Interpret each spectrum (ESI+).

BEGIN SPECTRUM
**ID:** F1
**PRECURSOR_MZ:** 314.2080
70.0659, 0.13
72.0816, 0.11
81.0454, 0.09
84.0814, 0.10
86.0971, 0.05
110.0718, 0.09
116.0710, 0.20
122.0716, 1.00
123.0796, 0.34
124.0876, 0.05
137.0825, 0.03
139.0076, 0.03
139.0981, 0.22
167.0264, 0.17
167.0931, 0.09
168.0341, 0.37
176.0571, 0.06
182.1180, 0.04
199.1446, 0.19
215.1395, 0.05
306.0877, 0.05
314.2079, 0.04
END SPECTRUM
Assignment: C15H28N3O4+; most likely C15H27N3O4 as [M+H]+. No structure assigned. This scan alone may not settle the call. (p = 0.91). Elutes at 479 s.
Peak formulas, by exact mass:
70.0659 = C4H8N+
72.0816 = C4H10N+
81.0454 = C4H5N2+
84.0814 = C5H10N+
86.0971 = C5H12N+
110.0718 = C5H8N3+
116.0710 = C5H10NO2+
122.0716 = C6H8N3+
123.0796 = C6H9N3+•
124.0876 = C6H10N3+
199.1446 = C10H19N2O2+
215.1395 = C10H19N2O3+ loss of C5H9NO
314.2079 = C15H28N3O4+ precursor

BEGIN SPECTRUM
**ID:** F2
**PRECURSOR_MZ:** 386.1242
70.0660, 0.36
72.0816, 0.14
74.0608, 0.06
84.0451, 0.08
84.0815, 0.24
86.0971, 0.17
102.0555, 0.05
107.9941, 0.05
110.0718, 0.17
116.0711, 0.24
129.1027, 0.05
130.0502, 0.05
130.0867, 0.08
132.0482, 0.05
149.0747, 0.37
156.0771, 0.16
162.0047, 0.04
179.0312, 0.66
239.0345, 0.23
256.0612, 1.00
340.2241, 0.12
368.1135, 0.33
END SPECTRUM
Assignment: Precursor loses H2O to 368.1135. Small ions: 156.0771 C6H10N3O2+, 116.0711 C5H10NO2+, 86.0971 C5H12N+, 84.0815 C5H10N+, 84.0451 C4H6NO+, 74.0608 C3H8NO+, 72.0816 C4H10N+, 70.0660 C4H8N+. Tentative formulas, best first: C12H24N3O9S+ (96% of fragment height). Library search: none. Elutes at 479 s.

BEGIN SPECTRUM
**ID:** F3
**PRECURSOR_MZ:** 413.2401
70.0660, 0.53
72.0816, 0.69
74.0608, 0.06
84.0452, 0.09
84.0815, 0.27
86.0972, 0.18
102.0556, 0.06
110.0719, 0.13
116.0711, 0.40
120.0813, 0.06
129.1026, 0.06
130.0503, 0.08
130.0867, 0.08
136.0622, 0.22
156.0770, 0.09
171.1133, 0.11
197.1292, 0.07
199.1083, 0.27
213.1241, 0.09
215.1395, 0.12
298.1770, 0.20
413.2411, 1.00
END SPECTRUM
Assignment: Small ions: 156.0770 C6H10N3O2+, 130.0503 C5H8NO3+, 120.0813 C8H10N+, 116.0711 C5H10NO2+, 102.0556 C4H8NO2+, 86.0972 C5H12N+, 84.0815 C5H10N+, 84.0452 C4H6NO+, 74.0608 C3H8NO+, 72.0816 C4H10N+, 70.0660 C4H8N+. Tentative formulas, best first: C19H33N4O6+ (94% of fragment height). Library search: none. Elutes at 479 s.

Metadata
Organism: Mus musculus
Mass spectrometer: Q-Exactive
Study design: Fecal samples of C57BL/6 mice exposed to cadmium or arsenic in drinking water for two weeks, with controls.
Material: feces
Strain: C57BL/6
Medium: drinking water
Method: nanoLC Q-Exactive positive DDA
Time: 2 weeks exposure
Study: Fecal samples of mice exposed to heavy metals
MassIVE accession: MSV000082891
